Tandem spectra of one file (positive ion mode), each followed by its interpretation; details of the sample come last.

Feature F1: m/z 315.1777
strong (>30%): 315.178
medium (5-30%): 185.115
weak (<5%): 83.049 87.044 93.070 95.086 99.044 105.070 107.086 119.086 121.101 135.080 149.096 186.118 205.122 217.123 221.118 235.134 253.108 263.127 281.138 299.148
Small ions: 87.044 C4H7O2+. Eluted at 5.5 min.

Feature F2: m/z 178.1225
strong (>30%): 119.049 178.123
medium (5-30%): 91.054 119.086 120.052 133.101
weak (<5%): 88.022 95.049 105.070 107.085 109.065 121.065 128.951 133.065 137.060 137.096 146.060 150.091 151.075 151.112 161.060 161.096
Small ions: 133.101 C10H13+, 119.086 C9H11+, 105.070 C8H9+, 91.054 C7H7+. Eluted at 5.3 min.

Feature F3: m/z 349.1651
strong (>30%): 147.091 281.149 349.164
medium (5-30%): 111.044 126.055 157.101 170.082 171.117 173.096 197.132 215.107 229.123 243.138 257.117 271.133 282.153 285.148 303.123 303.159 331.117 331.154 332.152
Unknown. Eluted at 5.3 min.

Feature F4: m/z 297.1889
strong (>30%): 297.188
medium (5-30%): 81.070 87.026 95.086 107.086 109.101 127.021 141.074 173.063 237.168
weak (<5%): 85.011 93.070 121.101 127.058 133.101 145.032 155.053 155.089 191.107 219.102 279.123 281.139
Small ions: 133.101 C10H13+, 121.101 C9H13+, 109.101 C8H13+, 107.086 C8H11+, 95.086 C7H11+, 93.070 C7H9+, 81.070 C6H9+. Eluted at 5.3 min.

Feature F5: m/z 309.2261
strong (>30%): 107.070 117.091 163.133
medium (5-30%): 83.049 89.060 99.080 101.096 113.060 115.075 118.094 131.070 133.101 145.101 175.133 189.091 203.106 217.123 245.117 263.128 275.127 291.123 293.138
Small ions: 163.133 C8H19O3+, 107.070 C4H11O3+, 89.060 C4H9O2+. Eluted at 5.5 min.

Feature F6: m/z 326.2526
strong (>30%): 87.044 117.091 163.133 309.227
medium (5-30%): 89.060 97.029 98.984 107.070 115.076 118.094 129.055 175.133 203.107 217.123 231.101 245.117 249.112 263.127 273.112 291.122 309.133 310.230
Small ions: 163.133 C8H19O3+, 107.070 C4H11O3+, 89.060 C4H9O2+, 87.044 C4H7O2+. Eluted at 5.4 min.

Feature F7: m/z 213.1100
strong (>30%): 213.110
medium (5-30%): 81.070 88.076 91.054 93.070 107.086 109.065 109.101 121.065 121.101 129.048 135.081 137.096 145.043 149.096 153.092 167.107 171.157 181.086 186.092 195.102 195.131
Small ions: 88.076 C4H10NO+. Eluted at 5.5 min.

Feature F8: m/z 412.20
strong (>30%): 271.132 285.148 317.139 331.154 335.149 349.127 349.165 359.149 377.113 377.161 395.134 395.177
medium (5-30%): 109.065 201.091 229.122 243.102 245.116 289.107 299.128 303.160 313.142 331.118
Unassigned. Eluted at 5.4 min.

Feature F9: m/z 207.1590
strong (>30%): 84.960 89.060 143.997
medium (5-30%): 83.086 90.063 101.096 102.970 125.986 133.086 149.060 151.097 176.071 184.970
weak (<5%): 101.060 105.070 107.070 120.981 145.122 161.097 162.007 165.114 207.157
Small ions: 89.060 C4H9O2+. Eluted at 5.3 min.

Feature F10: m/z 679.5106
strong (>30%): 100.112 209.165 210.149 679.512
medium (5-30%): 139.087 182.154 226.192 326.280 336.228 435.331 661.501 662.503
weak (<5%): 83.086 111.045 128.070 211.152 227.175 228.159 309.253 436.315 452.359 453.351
Small ions: 100.112 C6H14N+, 83.086 C6H11+. Eluted at 5.5 min.

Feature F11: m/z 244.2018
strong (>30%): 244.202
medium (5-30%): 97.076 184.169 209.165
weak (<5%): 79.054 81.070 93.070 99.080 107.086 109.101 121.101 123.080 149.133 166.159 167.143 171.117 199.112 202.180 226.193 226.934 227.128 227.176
Small ions: 166.159 C11H20N+, 149.133 C11H17+, 121.101 C9H13+, 109.101 C8H13+, 107.086 C8H11+, 97.076 C5H9N2+, 93.070 C7H9+, 81.070 C6H9+, 79.054 C6H7+. Eluted at 5.4 min.

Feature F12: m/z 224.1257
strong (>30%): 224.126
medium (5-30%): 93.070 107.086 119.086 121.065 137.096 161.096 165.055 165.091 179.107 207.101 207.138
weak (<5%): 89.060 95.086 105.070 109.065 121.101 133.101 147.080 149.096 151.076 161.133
Small ions: 95.086 C7H11+, 89.060 C4H9O2+. Eluted at 5.4 min.

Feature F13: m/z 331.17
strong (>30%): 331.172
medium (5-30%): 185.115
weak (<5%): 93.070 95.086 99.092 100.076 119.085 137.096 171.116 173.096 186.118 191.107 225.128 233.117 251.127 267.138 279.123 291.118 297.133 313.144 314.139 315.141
Small ions: 99.092 C5H11N2+, 95.086 C7H11+, 93.070 C7H9+. Eluted at 5.3 min.

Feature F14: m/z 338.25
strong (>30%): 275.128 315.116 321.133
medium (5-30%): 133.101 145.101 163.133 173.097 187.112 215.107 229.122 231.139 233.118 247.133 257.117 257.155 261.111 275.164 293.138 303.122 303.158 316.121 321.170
Small ions: 163.133 C8H19O3+, 145.101 C11H13+, 133.101 C10H13+. Eluted at 5.5 min.

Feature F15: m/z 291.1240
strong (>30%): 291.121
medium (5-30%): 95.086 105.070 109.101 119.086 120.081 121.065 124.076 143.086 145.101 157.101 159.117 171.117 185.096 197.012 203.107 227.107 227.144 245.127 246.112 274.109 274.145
Small ions: 171.117 C13H15+, 157.101 C12H13+, 143.086 C11H11+, 119.086 C9H11+, 109.101 C8H13+, 105.070 C8H9+, 95.086 C7H11+. Eluted at 5.3 min.

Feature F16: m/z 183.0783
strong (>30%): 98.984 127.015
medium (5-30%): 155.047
No confident match or formula. Eluted at 5.4 min.

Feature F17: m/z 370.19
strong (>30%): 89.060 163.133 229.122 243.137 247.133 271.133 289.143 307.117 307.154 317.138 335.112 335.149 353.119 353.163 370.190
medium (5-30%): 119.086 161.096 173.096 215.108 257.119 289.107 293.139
Reads as calcium adduct ion (CaC17H32NO5+). Eluted at 5.3 min.

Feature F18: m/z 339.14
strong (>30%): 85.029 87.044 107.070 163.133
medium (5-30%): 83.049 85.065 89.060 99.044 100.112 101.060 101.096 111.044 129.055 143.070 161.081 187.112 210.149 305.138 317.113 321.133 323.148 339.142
Small ions: 163.133 C8H19O3+, 107.070 C4H11O3+, 100.112 C6H14N+, 89.060 C4H9O2+, 87.044 C4H7O2+, 85.029 C4H5O2+. Eluted at 5.4 min.

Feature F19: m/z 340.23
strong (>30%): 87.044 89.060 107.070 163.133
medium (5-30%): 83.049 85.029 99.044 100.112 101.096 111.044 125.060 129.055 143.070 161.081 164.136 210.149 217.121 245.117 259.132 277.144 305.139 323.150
Small ions: 163.133 C8H19O3+, 107.070 C4H11O3+, 100.112 C6H14N+, 89.060 C4H9O2+, 87.044 C4H7O2+, 85.029 C4H5O2+. Eluted at 5.4 min.

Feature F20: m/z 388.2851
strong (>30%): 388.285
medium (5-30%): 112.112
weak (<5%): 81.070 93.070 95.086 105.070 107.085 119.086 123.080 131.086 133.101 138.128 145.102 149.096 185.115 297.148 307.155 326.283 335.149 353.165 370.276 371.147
Small ions: 145.102 C11H13+, 138.128 C9H16N+, 133.101 C10H13+, 131.086 C10H11+, 119.086 C9H11+, 112.112 C7H14N+, 107.085 C8H11+, 105.070 C8H9+, 95.086 C7H11+, 93.070 C7H9+, 81.070 C6H9+. Eluted at 5.5 min.

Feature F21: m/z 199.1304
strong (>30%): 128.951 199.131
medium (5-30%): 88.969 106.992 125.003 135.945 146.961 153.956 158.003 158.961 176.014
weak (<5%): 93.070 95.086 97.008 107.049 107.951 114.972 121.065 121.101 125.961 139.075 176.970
Unassigned. Eluted at 5.5 min.

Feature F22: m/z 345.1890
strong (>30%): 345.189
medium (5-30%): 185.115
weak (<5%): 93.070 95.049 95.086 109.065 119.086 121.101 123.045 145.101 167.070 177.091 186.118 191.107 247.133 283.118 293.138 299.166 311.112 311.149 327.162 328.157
Small ions: 145.101 C11H13+, 121.101 C9H13+, 119.086 C9H11+, 95.086 C7H11+, 93.070 C7H9+. Eluted at 5.4 min.

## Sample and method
Source given for the study: environmental samples
Instrument: Q Exactive
Preparation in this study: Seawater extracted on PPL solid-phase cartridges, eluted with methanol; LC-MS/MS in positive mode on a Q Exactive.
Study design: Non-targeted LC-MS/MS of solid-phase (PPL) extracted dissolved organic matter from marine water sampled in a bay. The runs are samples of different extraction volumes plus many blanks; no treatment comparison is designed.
Method: positive mode
Material: seawater dissolved organic matter
Extract: PPL solid-phase extraction
Title: Marine DOM Hawaii K-Bay Survey
Keywords: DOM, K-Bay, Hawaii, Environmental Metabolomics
